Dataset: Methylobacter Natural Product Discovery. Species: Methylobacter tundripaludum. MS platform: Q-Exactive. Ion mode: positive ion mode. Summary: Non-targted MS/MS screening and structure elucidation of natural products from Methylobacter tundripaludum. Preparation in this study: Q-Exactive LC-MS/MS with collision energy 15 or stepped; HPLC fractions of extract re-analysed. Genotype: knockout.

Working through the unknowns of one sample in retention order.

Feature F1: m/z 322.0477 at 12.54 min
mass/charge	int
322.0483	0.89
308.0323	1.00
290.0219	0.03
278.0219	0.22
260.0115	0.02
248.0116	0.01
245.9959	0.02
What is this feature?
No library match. Formula candidates: C14H13NO6P+, score 0.11; C15H13ClNO5+, score 0.09.

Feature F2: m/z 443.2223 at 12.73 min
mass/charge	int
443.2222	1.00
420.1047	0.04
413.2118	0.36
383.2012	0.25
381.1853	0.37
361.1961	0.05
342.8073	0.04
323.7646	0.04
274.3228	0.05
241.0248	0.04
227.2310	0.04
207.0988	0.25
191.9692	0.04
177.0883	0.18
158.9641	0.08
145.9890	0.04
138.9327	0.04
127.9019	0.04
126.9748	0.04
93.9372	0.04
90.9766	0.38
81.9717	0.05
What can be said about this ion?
Ion C16H32N6NaO7+, likely [M+Na]+ of C16H32N6O7; structure open. Class: Organonitrogen compounds. A better scan would help confirm this. Confidence 0.78.
Fragment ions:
- 381.1853: C14H26N6NaO5+ loss of C2H6O2
- 383.2012: C14H28N6NaO5+ loss of C2H4O2
- 413.2118: C15H30N6NaO6+ loss of CH2O
- 443.2222: precursor
Candidates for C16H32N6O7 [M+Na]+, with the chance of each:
- COCOCN(COC)c1nc(N(COC)COC)nc(N(COC)COC)n1 (0.22)
- COCN(COC)c1nc(N(COC)COC)nc(N(COC)COCCO)n1 (in silico) (0.10)
- none of these (0.68)

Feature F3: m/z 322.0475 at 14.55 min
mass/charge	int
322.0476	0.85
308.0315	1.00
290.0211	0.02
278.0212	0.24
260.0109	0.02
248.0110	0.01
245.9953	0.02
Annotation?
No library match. Formula candidates: C14H13NO6P+, score 0.21; C15H13ClNO5+, score 0.10.

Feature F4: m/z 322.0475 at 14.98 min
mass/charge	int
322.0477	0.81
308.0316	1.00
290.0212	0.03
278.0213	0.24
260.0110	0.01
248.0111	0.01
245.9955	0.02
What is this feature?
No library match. Formula candidates: C14H13NO6P+, score 0.20; C15H13ClNO5+, score 0.10.
